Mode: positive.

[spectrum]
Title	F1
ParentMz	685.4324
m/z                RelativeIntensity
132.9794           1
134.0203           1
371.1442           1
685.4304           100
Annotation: Ion formula C42H63NaO4P+; adduct and structure open. This ion alone may not settle the call. RT = 9.7 min

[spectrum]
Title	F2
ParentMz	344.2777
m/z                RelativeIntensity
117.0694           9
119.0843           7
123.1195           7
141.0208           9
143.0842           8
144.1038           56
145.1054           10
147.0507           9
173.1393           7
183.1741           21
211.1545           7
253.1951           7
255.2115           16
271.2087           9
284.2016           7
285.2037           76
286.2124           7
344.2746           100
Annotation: Mass differences fit C3H9N to 285.2037. Formula candidates: C19H38NO4+ (score 0.55, explains 64%). Assuming C19H38NO4+: fragment formulas: 285.2037 C16H29O4+, 255.2115 C19H27+, 183.1741 C12H23O+, 144.1038 C7H14NO2+, 143.0842 C11H11+, 119.0843 C9H11+, 117.0694 C9H9+. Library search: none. RT = 5.0 min

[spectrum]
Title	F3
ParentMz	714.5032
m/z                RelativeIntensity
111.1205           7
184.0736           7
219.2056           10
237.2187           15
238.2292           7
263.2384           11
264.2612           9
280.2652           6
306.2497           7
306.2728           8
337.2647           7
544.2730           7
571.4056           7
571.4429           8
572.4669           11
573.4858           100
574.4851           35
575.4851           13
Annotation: Ion formula probably C39H73NO8P+. Likely class: Glycerophospholipids. Confidence 0.89. RT = 8.8 min.
Annotated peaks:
263.2384 = C18H31O+
280.2652 = C18H34NO+
572.4669 = C36H62NO4+
573.4858 = C37H65O4+
574.4851 = C36H64NO4+

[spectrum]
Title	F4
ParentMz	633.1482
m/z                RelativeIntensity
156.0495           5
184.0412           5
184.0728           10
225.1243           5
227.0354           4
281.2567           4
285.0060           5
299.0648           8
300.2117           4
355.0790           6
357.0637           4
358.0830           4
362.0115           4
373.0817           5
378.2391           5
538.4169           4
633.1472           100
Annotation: Likely siloxane background ion. This scan alone may not settle the call. Confidence 0.93. RT = 8.1 min

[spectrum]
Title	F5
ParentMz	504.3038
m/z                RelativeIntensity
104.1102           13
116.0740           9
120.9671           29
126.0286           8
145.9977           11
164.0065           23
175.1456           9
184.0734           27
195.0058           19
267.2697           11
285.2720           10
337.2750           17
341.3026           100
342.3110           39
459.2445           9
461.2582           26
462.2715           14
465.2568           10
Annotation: Likely the lipid LPE 18:0 (C23H48NO7P, [M+Na]+). Confidence 0.82. RT = 6.3 min.
Annotated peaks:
120.9671 = C2H2O4P+
145.9977 = C2H6NNaO3P+
267.2697 = C18H35O+
341.3026 = C21H41O3+
459.2445 = C21H41NaO7P+

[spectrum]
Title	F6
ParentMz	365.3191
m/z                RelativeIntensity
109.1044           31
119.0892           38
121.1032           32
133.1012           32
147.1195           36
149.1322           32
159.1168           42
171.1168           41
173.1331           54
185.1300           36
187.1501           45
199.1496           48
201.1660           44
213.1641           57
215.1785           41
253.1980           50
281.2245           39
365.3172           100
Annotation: Ion formula probably C27H41+. Confidence 0.79. RT = 5.4 min.
Annotated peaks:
133.1012 = C10H13+
149.1322 = C11H17+
159.1168 = C12H15+
171.1168 = C13H15+
173.1331 = C13H17+
187.1501 = C14H19+
199.1496 = C15H19+
201.1660 = C15H21+
213.1641 = C16H21+
215.1785 = C16H23+
253.1980 = C19H25+
281.2245 = C21H29+
365.3172 = C27H41+ precursor

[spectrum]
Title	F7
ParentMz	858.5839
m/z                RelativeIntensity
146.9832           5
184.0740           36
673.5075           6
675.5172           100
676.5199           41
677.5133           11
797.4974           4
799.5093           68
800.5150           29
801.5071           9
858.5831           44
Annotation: Likely formula C46H84NO11P ([M+H]+, ion C46H85NO11P+). This scan alone may not settle the call. Confidence 0.74. RT = 7.3 min.
Annotated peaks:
146.9832 = C4H4O4P+
799.5093 = C43H76O11P+
858.5831 = C46H85NO11P+ precursor

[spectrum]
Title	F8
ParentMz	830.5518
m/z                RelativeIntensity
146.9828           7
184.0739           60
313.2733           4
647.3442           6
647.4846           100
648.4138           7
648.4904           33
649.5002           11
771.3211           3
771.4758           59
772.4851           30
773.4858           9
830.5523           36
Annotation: Likely the lipid PC 34:1;O3 (C42H82NO11P, [M+Na]+). Confidence 0.80. RT = 6.8 min.
Annotated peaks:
146.9828 = C2H5NaO4P+
771.4758 = C39H73NaO11P+
830.5523 = C42H82NNaO11P+ precursor

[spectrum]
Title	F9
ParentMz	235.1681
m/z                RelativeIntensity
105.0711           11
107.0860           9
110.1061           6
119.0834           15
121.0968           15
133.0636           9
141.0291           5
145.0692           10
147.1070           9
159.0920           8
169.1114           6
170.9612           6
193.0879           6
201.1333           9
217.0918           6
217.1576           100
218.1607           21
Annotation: Mass differences fit H2O to 217.1576. Formula candidates: C15H23O2+ (score 0.89, explains 33%). Assuming C15H23O2+: fragments: 217.1576 C15H21O+, 133.0636 C9H9O+, 107.0860 C8H11+, 105.0711 C8H9+. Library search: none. RT = 6.3 min

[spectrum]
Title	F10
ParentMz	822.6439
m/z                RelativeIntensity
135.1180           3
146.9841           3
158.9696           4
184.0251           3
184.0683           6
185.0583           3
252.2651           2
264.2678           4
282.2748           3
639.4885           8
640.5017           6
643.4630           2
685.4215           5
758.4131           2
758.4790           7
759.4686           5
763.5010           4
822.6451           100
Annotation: Ion formula probably C46H89NNaO9+. This scan alone may not settle the call. RT = 10.0 min

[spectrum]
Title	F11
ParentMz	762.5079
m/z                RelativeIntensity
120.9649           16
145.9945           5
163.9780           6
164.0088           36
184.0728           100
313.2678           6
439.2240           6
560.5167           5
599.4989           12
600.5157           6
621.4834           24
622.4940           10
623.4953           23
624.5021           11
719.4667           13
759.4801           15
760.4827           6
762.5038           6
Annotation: Ion formula probably C41H74NNaO8P+. Likely class: Glycerophospholipids. Confidence 0.64. RT = 9.4 min.
Annotated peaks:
164.0088 = C2H8NNaO4P+
621.4834 = C39H66NaO4+
719.4667 = C39H69NaO8P+
762.5038 = C41H74NNaO8P+ precursor

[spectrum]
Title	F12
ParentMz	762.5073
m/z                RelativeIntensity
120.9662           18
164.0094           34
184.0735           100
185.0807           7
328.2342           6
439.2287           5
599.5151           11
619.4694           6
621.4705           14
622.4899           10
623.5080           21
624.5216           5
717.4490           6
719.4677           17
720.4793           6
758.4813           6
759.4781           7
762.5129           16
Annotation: Ion formula probably C41H74NNaO8P+. This scan alone may not settle the call. Confidence 0.81. RT = 9.4 min.
Annotated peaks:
185.0807 = C9H13O4+
599.5151 = C36H72O4P+
717.4490 = C39H67NaO8P+
719.4677 = C39H69NaO8P+
762.5129 = C41H74NNaO8P+ precursor

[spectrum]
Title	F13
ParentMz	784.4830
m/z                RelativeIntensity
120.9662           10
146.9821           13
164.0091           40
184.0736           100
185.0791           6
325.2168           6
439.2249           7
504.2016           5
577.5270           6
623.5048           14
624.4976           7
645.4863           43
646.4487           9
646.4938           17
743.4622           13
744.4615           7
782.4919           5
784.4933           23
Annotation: Ion formula probably C43H72NNaO8P+. Confidence 0.58. RT = 9.5 min.
Annotated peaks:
146.9821 = C2H5NaO4P+
164.0091 = C2H8NNaO4P+
784.4933 = C43H72NNaO8P+ precursor

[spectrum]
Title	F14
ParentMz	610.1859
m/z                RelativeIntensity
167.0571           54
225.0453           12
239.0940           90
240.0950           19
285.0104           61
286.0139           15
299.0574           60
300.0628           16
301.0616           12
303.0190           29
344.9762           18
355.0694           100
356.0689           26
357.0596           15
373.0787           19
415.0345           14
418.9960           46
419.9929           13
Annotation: Likely siloxane background ion. Confidence 0.95. RT = 9.7 min

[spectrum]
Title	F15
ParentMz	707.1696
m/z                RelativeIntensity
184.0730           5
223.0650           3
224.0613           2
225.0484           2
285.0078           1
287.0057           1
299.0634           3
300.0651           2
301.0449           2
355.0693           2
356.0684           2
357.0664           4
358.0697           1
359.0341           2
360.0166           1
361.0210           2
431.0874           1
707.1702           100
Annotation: Likely siloxane background ion. This scan alone may not settle the call. Confidence 0.93. RT = 8.5 min

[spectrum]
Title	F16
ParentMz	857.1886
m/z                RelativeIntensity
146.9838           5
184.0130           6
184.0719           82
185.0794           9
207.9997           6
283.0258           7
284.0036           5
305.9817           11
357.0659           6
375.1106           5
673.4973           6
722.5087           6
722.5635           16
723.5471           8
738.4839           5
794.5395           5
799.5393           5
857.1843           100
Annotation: Likely siloxane background ion. This scan alone may not settle the call. Confidence 0.93. RT = 8.6 min

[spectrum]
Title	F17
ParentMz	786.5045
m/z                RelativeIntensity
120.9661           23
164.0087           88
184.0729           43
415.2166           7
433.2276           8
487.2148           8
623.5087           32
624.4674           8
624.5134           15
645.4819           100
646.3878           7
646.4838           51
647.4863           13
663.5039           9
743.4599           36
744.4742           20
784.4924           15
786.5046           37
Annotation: Ion formula C43H74NNaO8P+; adduct and structure open. Likely class: Glycerophospholipids. Confidence 0.98. RT = 10.1 min.
Annotated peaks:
164.0087 = C2H8NNaO4P+
623.5087 = C41H67O4+
743.4599 = C41H69NaO8P+
786.5046 = C43H74NNaO8P+ precursor

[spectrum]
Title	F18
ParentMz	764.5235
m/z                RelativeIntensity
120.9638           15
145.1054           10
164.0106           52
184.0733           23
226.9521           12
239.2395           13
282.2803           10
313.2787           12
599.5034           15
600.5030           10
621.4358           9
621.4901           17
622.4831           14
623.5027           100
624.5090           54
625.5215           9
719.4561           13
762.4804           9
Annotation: Ion formula probably C43H75NO8P+. Confidence 0.84. RT = 9.7 min.
Annotated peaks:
164.0106 = C4H7NO4P+
239.2395 = C16H31O+
282.2803 = C18H36NO+
599.5034 = C39H67O4+
600.5030 = C38H66NO4+
624.5090 = C37H71NO4P+
625.5215 = C41H69O4+

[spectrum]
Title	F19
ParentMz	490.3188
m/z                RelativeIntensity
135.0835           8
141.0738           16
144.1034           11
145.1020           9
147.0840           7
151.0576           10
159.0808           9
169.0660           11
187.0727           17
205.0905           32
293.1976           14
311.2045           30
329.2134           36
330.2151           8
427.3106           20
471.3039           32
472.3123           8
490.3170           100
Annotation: Ion formula probably C28H44NO6+. This scan alone may not settle the call. Confidence 0.77. RT = 5.1 min.
Annotated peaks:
144.1034 = C7H14NO2+
145.1020 = C11H13+
159.0808 = C11H11O+
169.0660 = C12H9O+
293.1976 = C14H29O6+
329.2134 = C21H29O3+
490.3170 = C28H44NO6+ precursor

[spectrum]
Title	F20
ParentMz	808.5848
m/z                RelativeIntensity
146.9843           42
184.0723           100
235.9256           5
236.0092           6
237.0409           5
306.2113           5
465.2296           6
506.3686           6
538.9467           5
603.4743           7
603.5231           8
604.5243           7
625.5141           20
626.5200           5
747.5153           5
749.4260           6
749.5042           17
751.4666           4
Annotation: A weak lead: PC 38:5, C46H82NO8P, [M+H]+. Confidence 0.53. RT = 9.4 min.
Annotated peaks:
146.9843 = C4H4O4P+
603.4743 = C34H68O6P+

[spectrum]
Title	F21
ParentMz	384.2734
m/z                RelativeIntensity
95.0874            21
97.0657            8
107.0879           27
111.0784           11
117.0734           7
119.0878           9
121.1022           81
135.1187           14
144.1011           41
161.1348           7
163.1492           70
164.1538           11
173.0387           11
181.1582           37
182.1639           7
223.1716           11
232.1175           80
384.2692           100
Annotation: Small ions: 163.1492 C12H19+, 135.1187 C10H15+, 121.1022 C9H13+. Formula: undetermined. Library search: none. RT = 4.7 min

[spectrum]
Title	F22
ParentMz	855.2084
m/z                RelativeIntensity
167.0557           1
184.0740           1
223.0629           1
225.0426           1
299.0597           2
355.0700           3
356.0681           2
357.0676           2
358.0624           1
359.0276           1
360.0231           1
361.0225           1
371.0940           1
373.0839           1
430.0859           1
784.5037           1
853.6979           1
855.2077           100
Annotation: Ion formula probably C42H40NaO18+. This scan alone may not settle the call. Confidence 0.73. RT = 9.3 min.
Annotated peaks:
167.0557 = C5H11O6+
855.2077 = C42H40NaO18+ precursor

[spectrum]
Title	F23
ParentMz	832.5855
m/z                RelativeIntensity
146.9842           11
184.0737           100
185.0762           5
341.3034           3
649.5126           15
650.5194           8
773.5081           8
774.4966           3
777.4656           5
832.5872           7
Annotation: Ion formula probably C46H84NNaO8P+. Likely class: Glycerophospholipids. Confidence 0.61. RT = 7.9 min.
Annotated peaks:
146.9842 = C4H4O4P+
773.5081 = C43H75NaO8P+
832.5872 = C46H84NNaO8P+ precursor

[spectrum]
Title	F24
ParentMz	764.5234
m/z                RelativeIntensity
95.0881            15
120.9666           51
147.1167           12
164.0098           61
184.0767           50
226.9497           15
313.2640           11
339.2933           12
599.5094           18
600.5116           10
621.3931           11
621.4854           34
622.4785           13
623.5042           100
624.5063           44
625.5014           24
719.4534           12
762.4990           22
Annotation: Ion formula probably C43H75NO8P+. Likely class: Glycerophospholipids. Confidence 0.76. RT = 9.6 min.
Annotated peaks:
147.1167 = C11H15+
164.0098 = C4H7NO4P+
599.5094 = C39H67O4+
621.3931 = C35H58O7P+
623.5042 = C41H67O4+

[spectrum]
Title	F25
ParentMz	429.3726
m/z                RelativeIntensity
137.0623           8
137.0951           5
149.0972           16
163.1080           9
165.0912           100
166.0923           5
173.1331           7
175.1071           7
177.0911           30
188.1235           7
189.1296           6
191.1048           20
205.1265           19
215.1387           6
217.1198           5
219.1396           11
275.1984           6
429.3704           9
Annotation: Ion formula C29H49O2+; adduct and structure open. Likely class: Prenol lipids. This scan alone may not settle the call. Confidence 0.97. RT = 8.8 min.
Candidates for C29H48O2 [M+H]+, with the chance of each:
Cc1c(C)c2c(c(C)c1O)C=CC(C)(CCCC(C)CCCC(C)CCCC(C)C)O2, p=0.24
C=C(C)C(CCC(C)CCCC(C)C)CCC1(C)CCc2c(C)c(O)c(C)c(C)c2O1, p=0.04
other, p=0.72
Annotated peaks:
137.0951 = C9H13O+
149.0972 = C10H13O+
165.0912 = C10H13O2+
173.1331 = C13H17+
177.0911 = C11H13O2+
189.1296 = C13H17O+
219.1396 = C14H19O2+
275.1984 = C18H27O2+
429.3704 = C29H49O2+ precursor

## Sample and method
Source given for the study: animalia
Mass spectrometer: maXis
Preparation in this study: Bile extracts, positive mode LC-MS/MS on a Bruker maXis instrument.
Method: positive mode LC-MS/MS, maXis
Material: bile
Dataset: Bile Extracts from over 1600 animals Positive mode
